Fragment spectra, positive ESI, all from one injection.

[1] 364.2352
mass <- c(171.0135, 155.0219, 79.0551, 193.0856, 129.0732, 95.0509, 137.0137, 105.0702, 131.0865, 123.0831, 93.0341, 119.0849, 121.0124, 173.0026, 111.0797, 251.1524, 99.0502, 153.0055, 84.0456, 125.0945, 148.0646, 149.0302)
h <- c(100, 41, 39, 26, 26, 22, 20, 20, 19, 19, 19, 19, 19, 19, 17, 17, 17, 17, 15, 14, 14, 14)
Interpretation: Low-mass fragments fit 95.0509 C6H7O+, 84.0456 C4H6NO+, 79.0551 C6H7+. It comes off at 2.5 min.

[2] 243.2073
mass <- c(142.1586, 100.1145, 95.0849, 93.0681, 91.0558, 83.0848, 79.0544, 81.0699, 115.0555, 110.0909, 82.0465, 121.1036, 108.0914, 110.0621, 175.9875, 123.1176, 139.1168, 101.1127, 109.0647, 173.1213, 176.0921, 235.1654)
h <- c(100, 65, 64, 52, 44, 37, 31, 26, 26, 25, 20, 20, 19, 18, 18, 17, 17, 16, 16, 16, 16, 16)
annotation <- c("C9H20N+ loss of C4H7NO2", NA, "C7H11+ loss of C6H16N2O2", "C7H9+ loss of C6H18N2O2", "C7H7+ loss of C6H20N2O2", "C6H11+ loss of C7H16N2O2", "C6H7+ loss of C7H20N2O2", "C6H9+ loss of C7H18N2O2", "C9H7+ loss of C4H20N2O2", NA, NA, NA, NA, "C6H8NO+ loss of C7H19NO", NA, "C9H15+ loss of C4H12N2O2", NA, NA, "C7H9O+ loss of C6H18N2O", NA, NA, NA)
Interpretation: Tentative composition C13H27N2O2+. Another ion of the same compound would help confirm this. It comes off at 2.5 min.

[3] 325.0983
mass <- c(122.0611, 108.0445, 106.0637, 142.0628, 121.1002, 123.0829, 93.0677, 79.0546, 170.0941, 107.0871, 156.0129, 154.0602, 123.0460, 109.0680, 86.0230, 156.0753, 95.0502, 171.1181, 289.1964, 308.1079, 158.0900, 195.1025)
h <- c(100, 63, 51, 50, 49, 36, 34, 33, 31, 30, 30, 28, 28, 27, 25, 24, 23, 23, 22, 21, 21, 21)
annotation <- c("C7H8NO+", "C6H6NO+", "C7H8N+", NA, "C9H13+", NA, "C2H9N2O2+", "C6H7+", NA, "C8H11+", "C6H6NO2S+ loss of C7H11N3O2", "C6H8N3O2+ loss of C7H9NO2S", NA, NA, "C3H4NO2+", "C6H10N3O2+ loss of C7H7NO2S", "C6H7O+", NA, NA, NA, NA, "C11H15O3+ loss of C2H2N4OS")
Interpretation: C13H17N4O4S+; most likely C13H16N4O4S as [M+H]+. No structure assigned. A better scan would help confirm this. It comes off at 2.6 min.

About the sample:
The study covers: Mus musculus, Trypanosoma cruzi
Acquired on: maXis
Title: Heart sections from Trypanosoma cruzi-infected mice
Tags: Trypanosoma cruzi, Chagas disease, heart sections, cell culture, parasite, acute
